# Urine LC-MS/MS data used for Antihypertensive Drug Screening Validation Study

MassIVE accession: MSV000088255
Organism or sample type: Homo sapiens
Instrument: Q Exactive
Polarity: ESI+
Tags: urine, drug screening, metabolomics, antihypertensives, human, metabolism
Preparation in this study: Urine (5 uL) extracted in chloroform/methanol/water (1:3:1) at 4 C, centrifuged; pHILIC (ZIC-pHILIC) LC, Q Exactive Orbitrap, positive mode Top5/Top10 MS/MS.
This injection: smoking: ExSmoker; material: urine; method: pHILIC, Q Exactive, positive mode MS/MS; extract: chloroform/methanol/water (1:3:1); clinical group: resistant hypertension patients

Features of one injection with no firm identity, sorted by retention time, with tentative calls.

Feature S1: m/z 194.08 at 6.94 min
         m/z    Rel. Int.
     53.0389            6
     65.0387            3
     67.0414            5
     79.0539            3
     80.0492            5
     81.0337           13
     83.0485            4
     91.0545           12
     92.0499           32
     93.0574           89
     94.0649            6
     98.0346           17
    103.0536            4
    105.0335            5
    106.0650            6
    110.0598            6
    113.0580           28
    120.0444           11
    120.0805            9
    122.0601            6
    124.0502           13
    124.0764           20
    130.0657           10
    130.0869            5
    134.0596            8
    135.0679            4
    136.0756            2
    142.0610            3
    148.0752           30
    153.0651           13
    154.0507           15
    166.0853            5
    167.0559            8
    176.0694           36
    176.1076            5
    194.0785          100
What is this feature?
Low-mass fragments fit 124.0502 C5H6N3O+, 92.0499 C6H6N+, 81.0337 C5H5O+.

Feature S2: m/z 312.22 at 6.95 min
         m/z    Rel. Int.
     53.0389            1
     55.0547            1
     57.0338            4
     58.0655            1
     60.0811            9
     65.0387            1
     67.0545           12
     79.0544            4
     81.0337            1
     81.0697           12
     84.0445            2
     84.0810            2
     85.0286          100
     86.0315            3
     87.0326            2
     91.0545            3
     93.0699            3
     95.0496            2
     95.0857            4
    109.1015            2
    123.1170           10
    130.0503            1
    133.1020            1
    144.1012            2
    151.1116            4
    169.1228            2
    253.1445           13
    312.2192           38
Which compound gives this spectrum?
Low-mass fragments fit 85.0286 C4H5O2+, 81.0697 C6H9+, 67.0545 C5H7+. Commonly read as 85.0286 (the acylcarnitine marker), though other structures fit.

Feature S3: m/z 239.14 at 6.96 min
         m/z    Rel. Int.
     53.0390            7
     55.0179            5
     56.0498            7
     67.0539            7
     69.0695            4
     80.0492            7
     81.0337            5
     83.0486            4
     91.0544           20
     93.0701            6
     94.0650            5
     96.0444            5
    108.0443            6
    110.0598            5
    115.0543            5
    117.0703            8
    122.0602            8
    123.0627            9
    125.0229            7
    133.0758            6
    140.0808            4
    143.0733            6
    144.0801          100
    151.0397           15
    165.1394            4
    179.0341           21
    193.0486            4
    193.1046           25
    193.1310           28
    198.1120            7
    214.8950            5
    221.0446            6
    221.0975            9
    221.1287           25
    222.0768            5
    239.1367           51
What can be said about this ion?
Low-mass fragments fit 122.0602 C7H8NO+, 117.0703 C9H9+, 91.0544 C7H7+. Commonly read as 91.0544 (benzyl or tropylium), though other structures fit.

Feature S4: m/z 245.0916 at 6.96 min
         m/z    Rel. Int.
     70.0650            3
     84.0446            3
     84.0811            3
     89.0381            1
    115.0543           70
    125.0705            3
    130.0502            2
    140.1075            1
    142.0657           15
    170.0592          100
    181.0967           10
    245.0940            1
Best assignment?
Low-mass fragments fit 115.0543 C9H7+.

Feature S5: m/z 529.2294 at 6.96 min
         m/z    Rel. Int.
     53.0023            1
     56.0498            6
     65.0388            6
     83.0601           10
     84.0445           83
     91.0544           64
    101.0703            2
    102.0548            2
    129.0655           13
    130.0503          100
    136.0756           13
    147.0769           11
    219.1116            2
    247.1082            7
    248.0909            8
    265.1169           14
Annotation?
Low-mass fragments fit 130.0503 C5H8NO3+, 91.0544 C7H7+, 84.0445 C4H6NO+. Commonly read as 91.0544 (benzyl or tropylium), 84.0445 (glutamate or glutamine fragment), though other structures fit.

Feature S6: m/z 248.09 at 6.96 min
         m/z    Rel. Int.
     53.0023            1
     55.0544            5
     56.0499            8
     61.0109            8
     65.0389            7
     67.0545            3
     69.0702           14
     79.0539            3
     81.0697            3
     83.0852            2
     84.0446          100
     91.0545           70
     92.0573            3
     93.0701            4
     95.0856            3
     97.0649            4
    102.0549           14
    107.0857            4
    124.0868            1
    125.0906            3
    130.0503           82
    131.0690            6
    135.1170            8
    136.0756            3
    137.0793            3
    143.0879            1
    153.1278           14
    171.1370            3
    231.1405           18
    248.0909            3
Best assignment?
Low-mass fragments fit 130.0503 C5H8NO3+, 91.0545 C7H7+, 84.0446 C4H6NO+. Commonly read as 91.0545 (benzyl or tropylium), 84.0446 (glutamate or glutamine fragment), though other structures fit.

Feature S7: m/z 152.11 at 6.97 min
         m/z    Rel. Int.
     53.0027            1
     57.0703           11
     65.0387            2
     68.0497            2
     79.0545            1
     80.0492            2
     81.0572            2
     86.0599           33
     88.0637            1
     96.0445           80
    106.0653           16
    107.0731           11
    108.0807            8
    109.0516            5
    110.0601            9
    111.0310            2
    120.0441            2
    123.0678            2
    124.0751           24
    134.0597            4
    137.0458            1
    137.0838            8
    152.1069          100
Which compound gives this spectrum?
No annotation.

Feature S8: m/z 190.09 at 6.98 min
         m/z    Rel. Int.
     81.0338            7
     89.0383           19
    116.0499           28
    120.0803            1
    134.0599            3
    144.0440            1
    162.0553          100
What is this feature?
Unknown.

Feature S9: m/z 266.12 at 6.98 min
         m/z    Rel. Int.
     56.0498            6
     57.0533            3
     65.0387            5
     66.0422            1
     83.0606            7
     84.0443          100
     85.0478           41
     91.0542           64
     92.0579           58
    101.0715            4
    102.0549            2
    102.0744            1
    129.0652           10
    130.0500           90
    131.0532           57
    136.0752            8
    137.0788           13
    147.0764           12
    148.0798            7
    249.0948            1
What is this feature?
Low-mass fragments fit 136.0752 C8H10NO+, 91.0542 C7H7+, 84.0443 C4H6NO+. Commonly read as 91.0542 (benzyl or tropylium), 84.0443 (glutamate or glutamine fragment), though other structures fit.

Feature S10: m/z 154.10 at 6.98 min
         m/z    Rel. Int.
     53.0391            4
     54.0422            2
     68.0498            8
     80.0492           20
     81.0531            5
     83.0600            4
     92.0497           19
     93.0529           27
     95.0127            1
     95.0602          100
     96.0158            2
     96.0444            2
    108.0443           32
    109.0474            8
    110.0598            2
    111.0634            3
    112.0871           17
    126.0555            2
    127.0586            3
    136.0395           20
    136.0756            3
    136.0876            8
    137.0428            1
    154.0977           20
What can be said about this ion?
Unknown.

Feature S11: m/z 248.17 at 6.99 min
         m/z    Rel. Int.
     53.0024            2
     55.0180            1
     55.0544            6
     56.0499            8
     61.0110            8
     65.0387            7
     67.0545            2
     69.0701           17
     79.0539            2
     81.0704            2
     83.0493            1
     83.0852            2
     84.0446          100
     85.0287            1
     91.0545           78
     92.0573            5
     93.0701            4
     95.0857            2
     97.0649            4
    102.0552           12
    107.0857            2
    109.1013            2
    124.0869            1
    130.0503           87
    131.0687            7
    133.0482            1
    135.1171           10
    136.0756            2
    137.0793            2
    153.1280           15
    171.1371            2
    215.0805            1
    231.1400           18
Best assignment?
Low-mass fragments fit 102.0552 C4H8NO2+, 69.0701 C5H9+, 56.0499 C3H6N+.

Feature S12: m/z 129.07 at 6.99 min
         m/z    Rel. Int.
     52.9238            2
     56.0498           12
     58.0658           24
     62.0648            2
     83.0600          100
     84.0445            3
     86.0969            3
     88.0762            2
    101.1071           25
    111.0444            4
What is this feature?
Unassigned.

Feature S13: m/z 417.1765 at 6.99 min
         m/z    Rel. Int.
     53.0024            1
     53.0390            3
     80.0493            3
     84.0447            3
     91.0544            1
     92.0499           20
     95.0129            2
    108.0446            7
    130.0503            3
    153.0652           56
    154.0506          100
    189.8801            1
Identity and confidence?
Low-mass fragments fit 108.0446 C6H6NO+, 92.0499 C6H6N+.

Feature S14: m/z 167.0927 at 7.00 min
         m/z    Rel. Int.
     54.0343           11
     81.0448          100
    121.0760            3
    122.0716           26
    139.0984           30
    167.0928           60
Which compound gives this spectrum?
Low-mass fragments fit 122.0716 C6H8N3+, 81.0448 C4H5N2+, 54.0343 C3H4N+.

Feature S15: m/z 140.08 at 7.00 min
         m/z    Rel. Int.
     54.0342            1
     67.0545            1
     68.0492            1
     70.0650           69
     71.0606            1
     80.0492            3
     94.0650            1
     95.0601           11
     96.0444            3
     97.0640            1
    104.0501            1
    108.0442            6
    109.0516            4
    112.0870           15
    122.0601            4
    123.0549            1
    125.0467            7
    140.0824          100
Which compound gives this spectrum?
Low-mass fragments fit 112.0870 C5H10N3+, 95.0601 C5H7N2+, 70.0650 C4H8N+. Commonly read as 70.0650 (proline immonium), though other structures fit.

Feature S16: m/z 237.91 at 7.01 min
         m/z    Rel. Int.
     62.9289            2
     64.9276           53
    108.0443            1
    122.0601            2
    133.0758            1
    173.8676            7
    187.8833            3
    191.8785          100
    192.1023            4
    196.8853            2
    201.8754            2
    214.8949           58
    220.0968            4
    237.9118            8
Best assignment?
Likely inorganic or metal-containing ion.
